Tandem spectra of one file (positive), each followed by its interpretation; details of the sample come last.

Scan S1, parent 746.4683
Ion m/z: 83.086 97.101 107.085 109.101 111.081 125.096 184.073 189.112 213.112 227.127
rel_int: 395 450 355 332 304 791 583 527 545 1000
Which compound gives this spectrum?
By mass alone: 109.101 C8H13+, 107.085 C8H11+, 97.101 C7H13+, 83.086 C6H11+. It comes off at 302 s.

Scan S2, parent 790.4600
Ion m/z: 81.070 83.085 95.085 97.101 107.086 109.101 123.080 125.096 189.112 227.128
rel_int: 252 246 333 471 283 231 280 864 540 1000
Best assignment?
By mass alone: 109.101 C8H13+, 107.086 C8H11+, 97.101 C7H13+, 95.085 C7H11+, 83.085 C6H11+, 81.070 C6H9+. It comes off at 303 s.

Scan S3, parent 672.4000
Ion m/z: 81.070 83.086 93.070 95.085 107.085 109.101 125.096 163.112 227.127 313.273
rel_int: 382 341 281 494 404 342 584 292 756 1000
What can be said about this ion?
By mass alone: 109.101 C8H13+, 107.085 C8H11+, 95.085 C7H11+, 93.070 C7H9+, 83.086 C6H11+, 81.070 C6H9+. It comes off at 303 s.

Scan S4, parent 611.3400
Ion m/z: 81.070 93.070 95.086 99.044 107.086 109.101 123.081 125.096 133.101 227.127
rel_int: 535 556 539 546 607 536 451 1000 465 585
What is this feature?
Candidate ion formulas, none certain: C32H51O11+, score 0.20. By mass alone: 133.101 C10H13+, 109.101 C8H13+, 107.086 C8H11+, 95.086 C7H11+, 93.070 C7H9+, 81.070 C6H9+. It comes off at 304 s.

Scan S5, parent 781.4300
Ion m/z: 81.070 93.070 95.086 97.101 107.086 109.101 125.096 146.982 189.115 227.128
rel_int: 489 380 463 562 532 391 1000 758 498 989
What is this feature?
By mass alone: 109.101 C8H13+, 107.086 C8H11+, 97.101 C7H13+, 95.086 C7H11+, 93.070 C7H9+, 81.070 C6H9+. It comes off at 304 s.

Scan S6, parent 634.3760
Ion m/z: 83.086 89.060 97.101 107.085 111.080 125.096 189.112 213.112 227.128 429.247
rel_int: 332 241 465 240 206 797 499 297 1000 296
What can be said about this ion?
C31H56NO12+; most likely C31H52O12 as [M+NH4]+. No structure assigned. It comes off at 305 s.
Annotated peaks: 83.086: C6H11+; 89.060: C4H9O2+; 97.101: C7H13+; 107.085: C8H11+; 111.080: C7H11O+; 189.112: C9H17O4+; 213.112: C11H17O4+; 227.128: C12H19O4+; 429.247: C22H37O8+

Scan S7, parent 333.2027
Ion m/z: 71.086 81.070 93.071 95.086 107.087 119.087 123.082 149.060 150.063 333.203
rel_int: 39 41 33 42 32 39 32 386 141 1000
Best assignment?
Ion formula probably C20H29O4+. A better scan would help confirm this. It comes off at 305 s.
Annotated peaks: 71.086: C5H11+; 81.070: C6H9+; 93.071: C7H9+; 95.086: C7H11+; 107.087: C8H11+; 149.060: C9H9O2+ (C11H20O2 lost); 333.203: C20H29O4+ (precursor)

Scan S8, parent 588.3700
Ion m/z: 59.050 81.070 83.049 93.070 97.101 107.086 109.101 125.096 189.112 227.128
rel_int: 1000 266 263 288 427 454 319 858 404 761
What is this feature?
C30H54NO10+; most likely C30H50O10 as [M+NH4]+. No structure assigned. A better scan would help confirm this. It comes off at 306 s.
Annotated peaks: 59.050: C3H7O+; 81.070: C6H9+; 83.049: C5H7O+; 93.070: C7H9+; 97.101: C7H13+; 107.086: C8H11+; 109.101: C8H13+; 189.112: C9H17O4+; 227.128: C12H19O4+

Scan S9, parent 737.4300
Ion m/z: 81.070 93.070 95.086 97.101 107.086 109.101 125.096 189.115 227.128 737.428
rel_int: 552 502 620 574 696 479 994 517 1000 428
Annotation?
By mass alone: 109.101 C8H13+, 107.086 C8H11+, 97.101 C7H13+, 95.086 C7H11+, 93.070 C7H9+, 81.070 C6H9+. It comes off at 306 s.

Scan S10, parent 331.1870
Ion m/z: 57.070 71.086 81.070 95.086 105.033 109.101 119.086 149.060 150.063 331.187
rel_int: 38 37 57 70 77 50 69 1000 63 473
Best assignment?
[M+Na]+ of C18H28O4; best candidate, uncertain: 2-(2-heptoxyethoxy)ethyl benzoate, CCCCCCCOCCOCCOC(=O)c1ccccc1. A better scan would help confirm this. It comes off at 307 s.
Ranked candidates for C18H28O4 [M+Na]+: 2-(2-heptoxyethoxy)ethyl benzoate, CCCCCCCOCCOCCOC(=O)c1ccccc1, p=0.60; none of these, p=0.40
Annotated peaks: 81.070: C6H9+; 95.086: C7H11+; 105.033: C7H5O+; 109.101: C8H13+; 119.086: C9H11+; 149.060: C9H9O2+ (C9H19NaO2 lost); 331.187: C18H28NaO4+ (precursor)

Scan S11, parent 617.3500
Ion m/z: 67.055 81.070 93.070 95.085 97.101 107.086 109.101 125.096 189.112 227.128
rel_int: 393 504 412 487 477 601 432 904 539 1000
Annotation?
Ion formula probably C31H53O12+. It comes off at 307 s.
Annotated peaks: 67.055: C5H7+; 81.070: C6H9+; 93.070: C7H9+; 95.085: C7H11+; 97.101: C7H13+; 107.086: C8H11+; 109.101: C8H13+; 189.112: C9H17O4+; 227.128: C12H19O4+

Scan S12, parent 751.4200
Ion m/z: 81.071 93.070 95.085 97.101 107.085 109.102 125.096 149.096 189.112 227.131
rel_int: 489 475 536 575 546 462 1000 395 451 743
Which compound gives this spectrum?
By mass alone: 107.085 C8H11+, 97.101 C7H13+, 95.085 C7H11+, 93.070 C7H9+, 81.071 C6H9+. It comes off at 307 s.

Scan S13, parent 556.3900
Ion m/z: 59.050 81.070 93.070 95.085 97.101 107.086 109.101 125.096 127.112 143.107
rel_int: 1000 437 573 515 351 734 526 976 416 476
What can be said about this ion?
By mass alone: 109.101 C8H13+, 107.086 C8H11+, 97.101 C7H13+, 95.085 C7H11+, 93.070 C7H9+, 81.070 C6H9+, 59.050 C3H7O+. It comes off at 307 s.

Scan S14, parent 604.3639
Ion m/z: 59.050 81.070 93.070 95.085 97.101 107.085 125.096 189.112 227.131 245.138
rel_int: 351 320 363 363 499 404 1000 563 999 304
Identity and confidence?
Ion formula probably C30H54NO11+. It comes off at 308 s.
Annotated peaks: 59.050: C3H7O+; 81.070: C6H9+; 93.070: C7H9+; 95.085: C7H11+; 97.101: C7H13+; 107.085: C8H11+; 189.112: C9H17O4+; 245.138: C12H21O5+

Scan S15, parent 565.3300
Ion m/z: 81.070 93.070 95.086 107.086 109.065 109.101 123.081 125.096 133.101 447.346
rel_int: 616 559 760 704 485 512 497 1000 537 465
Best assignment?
By mass alone: 133.101 C10H13+, 109.101 C8H13+, 107.086 C8H11+, 95.086 C7H11+, 93.070 C7H9+, 81.070 C6H9+. It comes off at 309 s.

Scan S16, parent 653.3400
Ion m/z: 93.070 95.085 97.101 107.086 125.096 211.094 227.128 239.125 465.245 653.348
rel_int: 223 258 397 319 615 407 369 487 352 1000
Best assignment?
By mass alone: 107.086 C8H11+, 97.101 C7H13+, 95.085 C7H11+, 93.070 C7H9+. It comes off at 309 s.

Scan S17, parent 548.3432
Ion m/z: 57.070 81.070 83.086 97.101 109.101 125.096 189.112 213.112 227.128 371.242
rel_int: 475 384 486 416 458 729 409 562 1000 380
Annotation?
Ion formula probably C27H50NO10+. It comes off at 309 s.
Annotated peaks: 57.070: C4H9+; 81.070: C6H9+; 83.086: C6H11+; 97.101: C7H13+; 109.101: C8H13+; 189.112: C9H17O4+; 213.112: C11H17O4+; 227.128: C12H19O4+; 371.242: C20H35O6+ (C7H15NO4 lost)

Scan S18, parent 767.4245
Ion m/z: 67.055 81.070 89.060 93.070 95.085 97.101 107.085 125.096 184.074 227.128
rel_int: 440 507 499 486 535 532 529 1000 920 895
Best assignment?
By mass alone: 107.085 C8H11+, 97.101 C7H13+, 95.085 C7H11+, 93.070 C7H9+, 89.060 C4H9O2+, 81.070 C6H9+, 67.055 C5H7+. It comes off at 309 s.

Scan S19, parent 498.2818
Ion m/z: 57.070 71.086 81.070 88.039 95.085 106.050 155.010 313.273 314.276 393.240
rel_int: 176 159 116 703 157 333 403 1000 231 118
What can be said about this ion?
Tentatively the lipid LPS 16:0 (C22H44NO9P, [M+H]+). A better scan would help confirm this. It comes off at 310 s.
Annotated peaks: 57.070: C4H9+; 71.086: C5H11+; 81.070: C6H9+; 88.039: C3H6NO2+; 95.085: C7H11+; 106.050: C3H8NO3+; 155.010: C3H8O5P+; 313.273: C19H37O3+ (C3H8NO6P lost); 393.240: C19H38O6P+ (C3H7NO3 lost)

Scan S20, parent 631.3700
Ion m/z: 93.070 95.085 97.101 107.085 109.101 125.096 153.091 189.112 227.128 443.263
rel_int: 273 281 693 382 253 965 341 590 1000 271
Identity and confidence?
Ion formula probably C32H55O12+. Another ion of the same compound would help confirm this. It comes off at 310 s.
Annotated peaks: 93.070: C7H9+; 95.085: C7H11+; 97.101: C7H13+; 107.085: C8H11+; 109.101: C8H13+; 153.091: C9H13O2+; 189.112: C9H17O4+; 227.128: C12H19O4+; 443.263: C23H39O8+ (C9H16O4 lost)

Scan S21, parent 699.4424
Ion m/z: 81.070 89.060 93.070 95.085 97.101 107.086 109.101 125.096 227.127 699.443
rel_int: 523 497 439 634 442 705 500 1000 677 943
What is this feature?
By mass alone: 109.101 C8H13+, 107.086 C8H11+, 97.101 C7H13+, 95.085 C7H11+, 93.070 C7H9+, 89.060 C4H9O2+, 81.070 C6H9+. It comes off at 311 s.

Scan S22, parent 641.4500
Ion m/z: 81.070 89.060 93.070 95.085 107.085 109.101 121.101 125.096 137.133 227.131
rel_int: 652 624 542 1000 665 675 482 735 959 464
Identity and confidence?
By mass alone: 137.133 C10H17+, 121.101 C9H13+, 109.101 C8H13+, 107.085 C8H11+, 95.085 C7H11+, 93.070 C7H9+, 89.060 C4H9O2+, 81.070 C6H9+. It comes off at 311 s.

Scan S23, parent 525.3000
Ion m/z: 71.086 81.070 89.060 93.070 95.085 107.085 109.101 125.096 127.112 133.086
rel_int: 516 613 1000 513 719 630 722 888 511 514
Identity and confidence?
By mass alone: 109.101 C8H13+, 107.085 C8H11+, 95.085 C7H11+, 93.070 C7H9+, 89.060 C4H9O2+, 81.070 C6H9+, 71.086 C5H11+. It comes off at 311 s.

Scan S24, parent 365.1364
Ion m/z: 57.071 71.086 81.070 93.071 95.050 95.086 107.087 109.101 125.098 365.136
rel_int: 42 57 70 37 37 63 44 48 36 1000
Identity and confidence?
Ion formula probably C20H22NaO5+. A better scan would help confirm this. It comes off at 311 s.
Annotated peaks: 57.071: C4H9+; 71.086: C5H11+; 81.070: C6H9+; 93.071: C7H9+; 95.050: C6H7O+; 95.086: C7H11+; 107.087: C8H11+; 109.101: C8H13+; 365.136: C20H22NaO5+ (precursor)

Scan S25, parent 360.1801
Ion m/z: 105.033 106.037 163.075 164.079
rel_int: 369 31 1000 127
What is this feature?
[M+NH4]+ of C20H22O5; best candidate, uncertain: Di(propylene glycol) dibenzoate, CC(COCC(C)OC(=O)c1ccccc1)OC(=O)c1ccccc1. Likely class: Benzene and substituted derivatives. It comes off at 315 s.
Ranked candidates for C20H22O5 [M+NH4]+: Di(propylene glycol) dibenzoate, CC(COCC(C)OC(=O)c1ccccc1)OC(=O)c1ccccc1, p=0.63; 2-(2-benzoyloxypropoxy)propyl benzoate, CC(COC(=O)c1ccccc1)OCC(C)OC(=O)c1ccccc1, p=0.14; 2-(1-benzoyloxypropan-2-yloxy)propyl benzoate, CC(COC(=O)c1ccccc1)OC(C)COC(=O)c1ccccc1, p=0.06; 3-(3-benzoyloxypropoxy)propyl benzoate, O=C(OCCCOCCCOC(=O)c1ccccc1)c1ccccc1, p=0.04; none of these, p=0.13
Annotated peaks: 105.033: C7H5O+; 163.075: C10H11O2+ (C10H15NO3 lost)

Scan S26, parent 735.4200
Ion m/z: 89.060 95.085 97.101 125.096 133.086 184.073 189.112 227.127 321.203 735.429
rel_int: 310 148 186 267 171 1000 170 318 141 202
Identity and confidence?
By mass alone: 97.101 C7H13+, 95.085 C7H11+, 89.060 C4H9O2+. It comes off at 318 s.

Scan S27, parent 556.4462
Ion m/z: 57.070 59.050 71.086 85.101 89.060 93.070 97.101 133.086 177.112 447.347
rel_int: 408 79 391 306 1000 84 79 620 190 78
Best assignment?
Likely Octaethylene glycol monododecyl ether, CCCCCCCCCCCCOCCOCCOCCOCCOCCOCCOCCOCCO or a close isomer (C28H58O9, [M+NH4]+). Likely class: Organooxygen compounds. It comes off at 319 s.
Ranked candidates for C28H58O9 [M+NH4]+: Octaethylene glycol monododecyl ether, CCCCCCCCCCCCOCCOCCOCCOCCOCCOCCOCCOCCO, p=0.72; none of these, p=0.28
Annotated peaks: 57.070: C4H9+; 59.050: C3H7O+; 71.086: C5H11+; 85.101: C6H13+; 89.060: C4H9O2+; 93.070: C7H9+; 97.101: C7H13+; 133.086: C6H13O3+; 177.112: C8H17O4+

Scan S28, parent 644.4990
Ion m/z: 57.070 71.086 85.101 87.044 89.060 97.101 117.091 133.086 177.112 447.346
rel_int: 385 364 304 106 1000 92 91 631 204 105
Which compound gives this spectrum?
Ion formula probably C32H70NO11+. A better scan would help confirm this. It comes off at 319 s.
Ranked candidates for C32H66O11 [M+NH4]+: CCCCCCCCCCCCOCCOCCOCCOCCOCCOCCOCCOCCOCCOCCO, p=0.24; CC(C)CC(C)CC(CC(C)C)OCCOCCOCCOCCOCCOCCOCCOCCOCCOCCO, p=0.04; CCCCCCCCCCC(C)OCCOCCOCCOCCOCCOCCOCCOCCOCCOCCO (in silico), p=0.03; none of these, p=0.69
Annotated peaks: 57.070: C4H9+; 71.086: C5H11+; 85.101: C6H13+; 87.044: C4H7O2+; 89.060: C4H9O2+; 97.101: C7H13+; 117.091: C6H13O2+; 133.086: C6H13O3+; 177.112: C8H17O4+

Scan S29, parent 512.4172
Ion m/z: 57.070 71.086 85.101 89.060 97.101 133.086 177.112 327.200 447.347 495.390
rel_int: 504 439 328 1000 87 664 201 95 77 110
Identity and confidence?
[M+NH4]+ of C26H54O8; a weak lead is Dodecylheptaglycol, CCCCCCCCCCCCOCCOCCOCCOCCOCCOCCOCCO or something close to it. Likely class: Organooxygen compounds. It comes off at 319 s.
Ranked candidates for C26H54O8 [M+NH4]+: Dodecylheptaglycol, CCCCCCCCCCCCOCCOCCOCCOCCOCCOCCOCCO, p=0.53; none of these, p=0.47
Annotated peaks: 57.070: C4H9+; 71.086: C5H11+; 85.101: C6H13+; 89.060: C4H9O2+; 97.101: C7H13+; 133.086: C6H13O3+; 177.112: C8H17O4+; 327.200: C14H31O8+ (C12H27N lost); 495.390: C26H55O8+ (NH3 lost)

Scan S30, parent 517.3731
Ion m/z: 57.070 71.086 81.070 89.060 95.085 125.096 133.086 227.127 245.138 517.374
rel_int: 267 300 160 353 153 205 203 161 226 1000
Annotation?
Ion formula probably C28H53O8+. It comes off at 320 s.
Annotated peaks: 57.070: C4H9+; 71.086: C5H11+; 81.070: C6H9+; 95.085: C7H11+; 227.127: C12H19O4+; 245.138: C12H21O5+; 517.374: C28H53O8+ (precursor)

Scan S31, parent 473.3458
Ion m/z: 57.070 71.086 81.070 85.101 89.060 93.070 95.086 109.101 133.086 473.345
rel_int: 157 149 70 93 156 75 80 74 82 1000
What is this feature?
[M+Na]+ of C24H50O7; a weak lead is Hexaethylene glycol monododecyl ether, CCCCCCCCCCCCOCCOCCOCCOCCOCCOCCO or something close to it. Likely class: Organooxygen compounds. Another ion of the same compound would help confirm this. It comes off at 320 s.
Annotated peaks: 57.070: C4H9+; 71.086: C5H11+; 81.070: C6H9+; 85.101: C6H13+; 93.070: C7H9+; 95.086: C7H11+; 109.101: C8H13+; 473.345: C24H50NaO7+ (precursor)

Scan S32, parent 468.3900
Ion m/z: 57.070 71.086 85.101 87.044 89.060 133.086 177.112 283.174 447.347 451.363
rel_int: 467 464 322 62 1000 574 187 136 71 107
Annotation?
[M+NH4]+ of C24H50O7; a weak lead is Hexaethylene glycol monododecyl ether, CCCCCCCCCCCCOCCOCCOCCOCCOCCOCCO or something close to it. Likely class: Organooxygen compounds. It comes off at 320 s.
Ranked candidates for C24H50O7 [M+NH4]+: Hexaethylene glycol monododecyl ether, CCCCCCCCCCCCOCCOCCOCCOCCOCCOCCO, p=0.56; none of these, p=0.44
Annotated peaks: 57.070: C4H9+; 71.086: C5H11+; 85.101: C6H13+; 87.044: C4H7O2+; 283.174: C12H27O7+ (C12H27N lost); 451.363: C24H51O7+ (NH3 lost)

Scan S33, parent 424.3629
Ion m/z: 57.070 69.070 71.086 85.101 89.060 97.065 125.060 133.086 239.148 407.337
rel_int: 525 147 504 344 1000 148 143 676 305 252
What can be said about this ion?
[M+NH4]+ of C22H46O6; a weak lead is Laureth-5, CCCCCCCCCCCCOCCOCCOCCOCCOCCO or something close to it. Likely class: Organooxygen compounds. It comes off at 321 s.
Ranked candidates for C22H46O6 [M+NH4]+: Laureth-5, CCCCCCCCCCCCOCCOCCOCCOCCOCCO, p=0.67; CCCCCC(C)CCCCCOCCOCCOCCOCCOCCO, p=0.07; CCCCCCCCC(C)CCOCCOCCOCCOCCOCCO, p=0.06; CCCCCCC(C)CCCCOCCOCCOCCOCCOCCO, p=0.03; none of these, p=0.17
Annotated peaks: 57.070: C4H9+; 69.070: C5H9+; 71.086: C5H11+; 85.101: C6H13+; 97.065: C6H9O+; 125.060: C7H9O2+; 239.148: C10H23O6+ (C12H27N lost); 407.337: C22H47O6+ (NH3 lost)

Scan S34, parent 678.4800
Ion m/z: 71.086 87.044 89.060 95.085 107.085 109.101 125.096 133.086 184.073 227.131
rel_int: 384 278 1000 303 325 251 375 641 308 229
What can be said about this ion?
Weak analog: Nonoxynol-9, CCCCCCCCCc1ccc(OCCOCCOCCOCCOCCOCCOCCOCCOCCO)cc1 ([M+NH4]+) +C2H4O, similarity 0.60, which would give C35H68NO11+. By mass alone: 109.101 C8H13+, 107.085 C8H11+, 95.085 C7H11+, 89.060 C4H9O2+, 87.044 C4H7O2+, 71.086 C5H11+. It comes off at 321 s.

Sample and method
Organism or sample type: Homo sapiens
Acquired on: Q Exactive
Preparation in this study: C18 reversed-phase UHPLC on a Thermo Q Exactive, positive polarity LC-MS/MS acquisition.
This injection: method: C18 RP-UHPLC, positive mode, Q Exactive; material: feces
Data set: ONR HumanStudy
